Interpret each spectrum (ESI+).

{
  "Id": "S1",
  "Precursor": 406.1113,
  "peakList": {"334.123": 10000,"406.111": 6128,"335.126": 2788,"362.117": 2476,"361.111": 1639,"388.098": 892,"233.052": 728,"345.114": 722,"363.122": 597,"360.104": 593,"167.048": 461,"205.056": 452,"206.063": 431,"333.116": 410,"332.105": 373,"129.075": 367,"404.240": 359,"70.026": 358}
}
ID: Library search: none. No confident formula. tR 4.2 min.

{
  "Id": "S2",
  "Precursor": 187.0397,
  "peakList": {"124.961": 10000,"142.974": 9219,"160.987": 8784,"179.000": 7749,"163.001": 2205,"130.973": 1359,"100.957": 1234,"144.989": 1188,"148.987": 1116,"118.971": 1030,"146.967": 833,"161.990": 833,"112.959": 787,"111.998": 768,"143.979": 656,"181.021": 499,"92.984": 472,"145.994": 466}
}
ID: Reads as inorganic or metal-containing ion. Estimated probability 0.80. tR 4.1 min.

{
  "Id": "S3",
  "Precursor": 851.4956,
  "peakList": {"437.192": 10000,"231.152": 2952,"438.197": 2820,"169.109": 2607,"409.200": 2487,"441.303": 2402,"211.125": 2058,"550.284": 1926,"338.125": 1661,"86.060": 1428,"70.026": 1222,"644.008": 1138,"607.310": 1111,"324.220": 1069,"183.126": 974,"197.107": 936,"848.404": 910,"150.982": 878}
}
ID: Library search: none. No confident formula. Fragments with one fitting formula: 169.109 C7H13N4O+, 86.060 C4H8NO+. tR 4.5 min.

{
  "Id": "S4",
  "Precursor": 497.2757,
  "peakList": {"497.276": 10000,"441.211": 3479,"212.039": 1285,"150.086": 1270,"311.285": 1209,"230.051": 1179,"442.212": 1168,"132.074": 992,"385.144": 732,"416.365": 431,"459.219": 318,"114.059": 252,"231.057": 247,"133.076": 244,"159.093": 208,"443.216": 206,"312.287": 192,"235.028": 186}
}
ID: Best ion formula, uncertain: C26H34N8NaO+. This scan alone may not settle the call. tR 5.7 min.

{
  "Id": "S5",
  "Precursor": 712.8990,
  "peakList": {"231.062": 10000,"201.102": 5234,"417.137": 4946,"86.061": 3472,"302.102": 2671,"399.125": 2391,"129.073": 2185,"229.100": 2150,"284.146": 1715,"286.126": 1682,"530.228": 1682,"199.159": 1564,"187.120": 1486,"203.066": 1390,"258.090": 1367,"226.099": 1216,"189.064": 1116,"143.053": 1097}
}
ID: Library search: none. No confident formula. tR 5.3 min.

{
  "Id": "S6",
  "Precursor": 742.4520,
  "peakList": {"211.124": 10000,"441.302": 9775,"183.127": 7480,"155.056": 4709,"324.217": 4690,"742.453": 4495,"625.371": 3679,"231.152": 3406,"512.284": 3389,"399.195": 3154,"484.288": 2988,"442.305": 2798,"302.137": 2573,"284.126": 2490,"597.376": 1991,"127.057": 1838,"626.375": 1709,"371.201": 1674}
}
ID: Best ion formula, uncertain: C38H60N7O8+. This spectrum alone may not be enough to confirm it. Estimated probability 0.53. tR 3.5 min.
Possible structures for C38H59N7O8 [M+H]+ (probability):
- CCC(C)C(NC(=O)C(NC(=O)C1CCCN1C(=O)C(Cc1ccccc1)NC(=O)C1CCCN1C(=O)CN)C(C)CC)C(=O)NC(C(=O)O)C(C)C, p=0.11
- CCC(C)C(NC(=O)C1CCCN1C(=O)C(Cc1ccccc1)NC(=O)C1CCCN1C(=O)CN)C(=O)NC(CC(C)C)C(=O)NC(C(=O)O)C(C)C, p=0.06
- none of these, p=0.83
Peak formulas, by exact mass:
- 284.126 = C13H14N7O+
- 302.137 = C15H18N4O3+•
- 324.217 = C18H30NO4+
- 371.201 = C26H27O2+
- 399.195 = C27H27O3+
- 484.288 = C21H38N7O6+
- 512.284 = C22H38N7O7+
- 597.376 = C32H49N6O5+
- 625.371 = C33H49N6O6+
- 742.453 = precursor

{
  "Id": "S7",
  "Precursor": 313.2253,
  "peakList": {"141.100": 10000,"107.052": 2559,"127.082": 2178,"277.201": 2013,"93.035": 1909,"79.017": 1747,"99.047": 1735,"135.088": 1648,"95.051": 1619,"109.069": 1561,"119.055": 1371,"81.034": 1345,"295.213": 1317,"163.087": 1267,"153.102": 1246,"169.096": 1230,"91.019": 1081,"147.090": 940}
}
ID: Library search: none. No confident formula. Fragments with one fitting formula: 81.034 C5H5O+. tR 4.1 min.

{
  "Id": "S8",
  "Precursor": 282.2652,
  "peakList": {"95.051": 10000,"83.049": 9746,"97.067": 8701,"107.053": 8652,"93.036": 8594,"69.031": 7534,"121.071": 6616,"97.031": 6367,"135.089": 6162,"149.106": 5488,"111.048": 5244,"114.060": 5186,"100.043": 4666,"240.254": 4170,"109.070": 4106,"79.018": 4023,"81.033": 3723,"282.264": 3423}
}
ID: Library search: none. No confident formula. Mass differences fit C2H2O to 240.254. Fragments with one fitting formula: 81.033 C5H5O+, 79.018 C5H3O+. tR 6.0 min.

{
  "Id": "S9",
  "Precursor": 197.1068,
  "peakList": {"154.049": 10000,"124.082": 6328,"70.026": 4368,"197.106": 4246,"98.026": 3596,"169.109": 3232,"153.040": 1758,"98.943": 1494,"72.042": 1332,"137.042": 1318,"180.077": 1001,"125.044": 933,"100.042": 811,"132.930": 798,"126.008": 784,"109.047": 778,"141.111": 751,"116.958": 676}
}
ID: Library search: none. No confident formula. tR 4.0 min.

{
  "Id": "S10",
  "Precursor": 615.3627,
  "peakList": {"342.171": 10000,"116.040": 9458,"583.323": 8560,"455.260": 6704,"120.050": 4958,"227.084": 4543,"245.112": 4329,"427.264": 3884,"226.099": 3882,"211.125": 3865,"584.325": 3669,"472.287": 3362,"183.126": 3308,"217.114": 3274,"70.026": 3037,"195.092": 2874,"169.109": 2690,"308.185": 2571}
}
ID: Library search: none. No confident formula. tR 3.7 min.

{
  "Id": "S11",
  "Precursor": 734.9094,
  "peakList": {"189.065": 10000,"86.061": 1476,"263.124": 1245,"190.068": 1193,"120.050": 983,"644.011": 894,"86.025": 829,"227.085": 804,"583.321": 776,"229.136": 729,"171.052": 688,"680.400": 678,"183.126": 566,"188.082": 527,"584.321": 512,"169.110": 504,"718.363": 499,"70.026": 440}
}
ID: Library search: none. No confident formula. Fragments with one fitting formula: 86.061 C4H8NO+. tR 3.9 min.

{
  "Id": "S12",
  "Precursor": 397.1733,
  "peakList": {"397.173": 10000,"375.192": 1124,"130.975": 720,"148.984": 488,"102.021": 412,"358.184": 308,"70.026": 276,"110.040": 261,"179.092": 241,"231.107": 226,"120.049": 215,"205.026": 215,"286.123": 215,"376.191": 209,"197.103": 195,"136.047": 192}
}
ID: Best ion formula, uncertain: C20H26N2NaO5+. This scan alone may not settle the call. Estimated probability 0.70. tR 4.6 min.
Peak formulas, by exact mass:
- 70.026 = CH5NNaO+
- 179.092 = C7H15O5+
- 397.173 = precursor

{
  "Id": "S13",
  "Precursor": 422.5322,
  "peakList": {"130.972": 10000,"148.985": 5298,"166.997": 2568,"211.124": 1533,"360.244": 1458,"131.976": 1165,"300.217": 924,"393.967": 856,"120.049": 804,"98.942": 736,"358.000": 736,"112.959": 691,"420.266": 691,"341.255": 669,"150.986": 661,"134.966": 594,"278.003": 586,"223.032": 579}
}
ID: Reads as inorganic or metal-containing ion. Estimated probability 0.80. tR 5.0 min.

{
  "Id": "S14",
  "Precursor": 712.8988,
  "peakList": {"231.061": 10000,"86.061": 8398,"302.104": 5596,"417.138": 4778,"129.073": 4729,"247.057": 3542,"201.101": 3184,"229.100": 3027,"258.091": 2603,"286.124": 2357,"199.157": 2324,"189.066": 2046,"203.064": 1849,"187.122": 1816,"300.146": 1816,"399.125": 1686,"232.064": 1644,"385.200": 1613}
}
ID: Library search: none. No confident formula. tR 4.7 min.

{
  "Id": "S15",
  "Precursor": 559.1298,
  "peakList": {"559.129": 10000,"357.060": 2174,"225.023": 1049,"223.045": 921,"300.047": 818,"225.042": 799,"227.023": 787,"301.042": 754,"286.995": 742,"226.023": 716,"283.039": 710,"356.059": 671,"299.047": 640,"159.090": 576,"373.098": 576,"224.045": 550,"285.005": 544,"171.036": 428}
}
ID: Best ion formula, uncertain: C26H25ClN6NaO3S+. This scan alone may not settle the call. Estimated probability 0.69. tR 6.2 min.
Possible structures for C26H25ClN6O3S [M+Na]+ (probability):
- N#CCCN(C1CCCC1)S(=O)(=O)c1ccc(Nc2ncc3c(n2)-c2ccc(Cl)cc2NC(=O)C3)cc1, p=0.08
- [C-]#[N+]CCN(C1CCCC1)S(=O)(=O)c1ccc(Nc2ncc3c(n2)-c2ccc(Cl)cc2NC(=O)C3)cc1, p=0.03
- none of these, p=0.89
Peak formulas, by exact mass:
- 159.090 = C8H12N2Na+
- 171.036 = C4H12ClN2OS+
- 300.047 = C19H10NOS+
- 559.129 = precursor

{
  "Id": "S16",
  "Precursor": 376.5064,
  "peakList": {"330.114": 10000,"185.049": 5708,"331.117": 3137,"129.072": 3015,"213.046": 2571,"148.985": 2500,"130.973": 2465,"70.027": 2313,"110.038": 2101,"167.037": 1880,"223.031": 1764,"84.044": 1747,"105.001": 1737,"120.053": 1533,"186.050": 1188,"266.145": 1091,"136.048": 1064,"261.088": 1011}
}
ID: Reads as inorganic or metal-containing ion. This scan alone may not settle the call. Estimated probability 0.66. tR 4.1 min.

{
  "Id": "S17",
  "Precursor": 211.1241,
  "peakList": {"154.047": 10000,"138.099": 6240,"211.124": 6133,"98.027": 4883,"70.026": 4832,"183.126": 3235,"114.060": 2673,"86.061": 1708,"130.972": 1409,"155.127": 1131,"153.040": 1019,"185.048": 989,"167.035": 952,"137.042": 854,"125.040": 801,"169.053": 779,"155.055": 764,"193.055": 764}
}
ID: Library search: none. No confident formula. tR 4.0 min.

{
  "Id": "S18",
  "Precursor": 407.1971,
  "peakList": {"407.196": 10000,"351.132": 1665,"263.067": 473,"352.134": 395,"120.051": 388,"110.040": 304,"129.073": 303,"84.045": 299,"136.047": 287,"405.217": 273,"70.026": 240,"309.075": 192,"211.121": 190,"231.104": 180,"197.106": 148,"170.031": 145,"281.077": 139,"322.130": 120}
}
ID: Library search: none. No confident formula. tR 4.1 min.

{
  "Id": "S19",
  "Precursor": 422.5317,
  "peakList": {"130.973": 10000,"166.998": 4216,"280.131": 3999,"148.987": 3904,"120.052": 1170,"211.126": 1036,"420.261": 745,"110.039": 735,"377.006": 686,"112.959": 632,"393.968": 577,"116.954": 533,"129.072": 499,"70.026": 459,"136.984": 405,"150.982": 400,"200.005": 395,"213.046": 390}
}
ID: Reads as inorganic or metal-containing ion. Estimated probability 0.80. tR 4.5 min.

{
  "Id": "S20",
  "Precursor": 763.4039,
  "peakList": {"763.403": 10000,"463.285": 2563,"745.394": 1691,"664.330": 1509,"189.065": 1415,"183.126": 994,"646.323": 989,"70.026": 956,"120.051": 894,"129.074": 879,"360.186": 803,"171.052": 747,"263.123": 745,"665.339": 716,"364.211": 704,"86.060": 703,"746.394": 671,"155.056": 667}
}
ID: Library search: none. No confident formula. Fragments with one fitting formula: 86.060 C4H8NO+. tR 4.0 min.

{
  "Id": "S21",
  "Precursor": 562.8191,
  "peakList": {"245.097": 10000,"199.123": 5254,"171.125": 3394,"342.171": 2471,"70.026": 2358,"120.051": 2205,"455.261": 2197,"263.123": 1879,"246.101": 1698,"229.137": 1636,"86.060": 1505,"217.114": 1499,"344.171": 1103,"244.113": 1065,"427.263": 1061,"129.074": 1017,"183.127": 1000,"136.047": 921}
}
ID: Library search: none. No confident formula. Fragments with one fitting formula: 86.060 C4H8NO+. tR 3.4 min.

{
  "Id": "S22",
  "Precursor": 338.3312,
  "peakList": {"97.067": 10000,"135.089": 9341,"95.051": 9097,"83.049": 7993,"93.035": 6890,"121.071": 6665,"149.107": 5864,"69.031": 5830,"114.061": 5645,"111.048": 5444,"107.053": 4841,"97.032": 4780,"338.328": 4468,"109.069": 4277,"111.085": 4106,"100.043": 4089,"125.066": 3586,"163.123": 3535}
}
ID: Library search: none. No confident formula. Fragments with one fitting formula: 83.049 C5H7O+. tR 6.8 min.

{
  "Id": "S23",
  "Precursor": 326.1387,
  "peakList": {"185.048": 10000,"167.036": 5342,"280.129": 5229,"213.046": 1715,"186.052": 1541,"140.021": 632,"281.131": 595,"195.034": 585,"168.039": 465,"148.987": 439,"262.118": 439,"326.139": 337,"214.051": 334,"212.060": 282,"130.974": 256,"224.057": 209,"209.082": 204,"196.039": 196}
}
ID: Ion C19H20NO4+, likely [M+H]+ of C19H19NO4; structure open. Estimated probability 0.74. tR 4.6 min.
Peak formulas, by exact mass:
- 185.048 = C11H7NO2+•
- 326.139 = precursor

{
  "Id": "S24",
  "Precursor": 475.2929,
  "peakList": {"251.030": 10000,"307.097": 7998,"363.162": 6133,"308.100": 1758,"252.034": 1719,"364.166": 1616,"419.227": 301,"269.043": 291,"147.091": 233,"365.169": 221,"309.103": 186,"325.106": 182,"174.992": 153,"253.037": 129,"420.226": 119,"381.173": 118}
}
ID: Best ion formula, uncertain: C26H35N8O+. Another ion of the same compound would help confirm this. Much of the strong signal is not assigned to this ion. tR 5.7 min.

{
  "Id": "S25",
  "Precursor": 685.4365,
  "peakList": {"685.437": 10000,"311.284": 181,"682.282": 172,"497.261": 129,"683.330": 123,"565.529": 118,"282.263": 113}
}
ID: Best ion formula, uncertain: C37H67O7P2+. This scan alone may not settle the call. tR 7.3 min.

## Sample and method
Sample origin: Staphylococcus sp.
Mass spectrometer: impact HD
Extract: SPE HLB, 100% MeOH elution
Setting: human skin isolate
Material: culture extract of skin isolate
Medium: TSB
Title: Human Skin Microbiome Isolates
Accession: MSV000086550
